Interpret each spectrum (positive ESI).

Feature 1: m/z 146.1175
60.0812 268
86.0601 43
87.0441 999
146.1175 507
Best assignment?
[M]+ of C7H16NO2; best candidate, uncertain: Deoxycarnitine, C[N+](C)(C)CCCC(=O)O. RT 0.3 min.
Candidates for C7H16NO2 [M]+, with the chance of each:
- Deoxycarnitine, C[N+](C)(C)CCCC(=O)O (0.61)
- Acetylcholine, CC(=O)OCC[N+](C)(C)C (0.10)
- other (0.29)
Fragment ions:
- 60.0812 C3H10N+ (loss of C4H6O2)
- 86.0601 C4H8NO+ (loss of C3H8O)
- 87.0441 C4H7O2+ (loss of C3H9N)
- 146.1175 C7H16NO2+ (precursor)

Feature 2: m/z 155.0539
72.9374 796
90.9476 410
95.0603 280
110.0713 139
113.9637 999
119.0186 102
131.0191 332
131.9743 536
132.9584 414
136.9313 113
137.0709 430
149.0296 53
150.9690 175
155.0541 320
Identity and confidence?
Tentative composition C3H8N4NaO2+. The call may need more than this one scan. Much of the strong signal is not assigned to this ion. RT 0.3 min.

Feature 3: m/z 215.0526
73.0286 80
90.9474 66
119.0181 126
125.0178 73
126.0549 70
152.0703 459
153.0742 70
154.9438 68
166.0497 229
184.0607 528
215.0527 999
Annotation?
By mass alone: 73.0286 C3H5O2+. No confident formula. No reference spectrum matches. RT 0.3 min.

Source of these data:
Source: Homo sapiens
Acquired on: Q Exactive
Time: visit 2
Method: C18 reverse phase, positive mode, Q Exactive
Treatment: sleep restriction/sleep loss
Extract: ethanol-water (9:1)
Material: stool
Title: ONR Primary - Stool
Keywords: metabolomics, GNPS, Humans, Sleep
Repository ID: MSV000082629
